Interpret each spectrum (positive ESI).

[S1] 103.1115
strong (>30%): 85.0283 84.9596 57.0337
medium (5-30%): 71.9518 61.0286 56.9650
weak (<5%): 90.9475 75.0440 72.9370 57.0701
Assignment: C6H15O+; most likely C6H14O as [M+H]+. No structure assigned. Some main peaks are unassigned, so the spectrum may be mixed. Elutes at 2.3 min.

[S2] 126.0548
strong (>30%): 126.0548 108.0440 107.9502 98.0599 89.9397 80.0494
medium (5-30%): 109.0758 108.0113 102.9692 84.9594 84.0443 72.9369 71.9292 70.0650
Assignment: The ion is C6H8NO2+. Elutes at 2.3 min.

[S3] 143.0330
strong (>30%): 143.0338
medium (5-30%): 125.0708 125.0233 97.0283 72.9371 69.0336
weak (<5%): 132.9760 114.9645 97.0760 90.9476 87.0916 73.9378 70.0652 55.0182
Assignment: Losses from the precursor: H2O to 125.0233, CH2O2 to 97.0283, C2H2O3 to 69.0336. By mass alone: 125.0233 C6H5O3+, 97.0283 C5H5O2+, 69.0336 C4H5O+, 55.0182 C3H3O+. Elutes at 2.3 min.

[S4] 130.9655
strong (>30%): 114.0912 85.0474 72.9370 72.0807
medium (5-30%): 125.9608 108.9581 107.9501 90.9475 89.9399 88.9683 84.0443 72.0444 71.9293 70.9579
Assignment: Reads as inorganic or metal-containing ion. A better scan would help confirm this. Estimated probability 0.78. Elutes at 2.3 min.

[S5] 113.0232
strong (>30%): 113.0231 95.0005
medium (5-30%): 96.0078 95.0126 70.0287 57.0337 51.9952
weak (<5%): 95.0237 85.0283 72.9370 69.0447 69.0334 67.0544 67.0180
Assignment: Tentative composition C5H5O3+. Elutes at 2.3 min.

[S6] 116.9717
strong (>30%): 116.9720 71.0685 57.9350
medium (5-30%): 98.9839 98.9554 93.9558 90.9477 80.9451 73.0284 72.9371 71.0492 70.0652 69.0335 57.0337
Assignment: Reads as inorganic or metal-containing ion. A better scan would help confirm this. Estimated probability 0.78. Elutes at 2.3 min.

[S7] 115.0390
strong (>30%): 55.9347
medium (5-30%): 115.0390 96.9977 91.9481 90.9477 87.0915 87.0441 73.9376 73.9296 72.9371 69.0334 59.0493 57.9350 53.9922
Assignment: C5H7O3+; most likely C5H6O3 as [M+H]+. No structure assigned. Some main peaks are unassigned, so the spectrum may be mixed. Elutes at 2.3 min.

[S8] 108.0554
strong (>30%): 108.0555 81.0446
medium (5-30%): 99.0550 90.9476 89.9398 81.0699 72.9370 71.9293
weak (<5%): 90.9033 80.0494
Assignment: C5H6N3+; most likely C5H5N3 as [M+H]+. No structure assigned. Estimated probability 0.89. Elutes at 2.3 min.
Fragment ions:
  81.0446 C4H5N2+ (HCN lost)
  108.0555 precursor
Candidates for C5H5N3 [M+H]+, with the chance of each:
  2-(1H-pyrazol-5-yl)acetonitrile, N#CCc1ccn[nH]1, p=0.07
  2-(1H-imidazol-5-yl)acetonitrile, N#CCc1cnc[nH]1, p=0.07
  other, p=0.86

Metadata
Sample origin: Homo sapiens
This injection: material: serum; method: LC-MS/MS positive, data-dependent MS2 setting IE2
Dataset: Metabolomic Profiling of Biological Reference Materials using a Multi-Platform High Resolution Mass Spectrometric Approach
Keywords: Metabolomics, Biofluid
Repository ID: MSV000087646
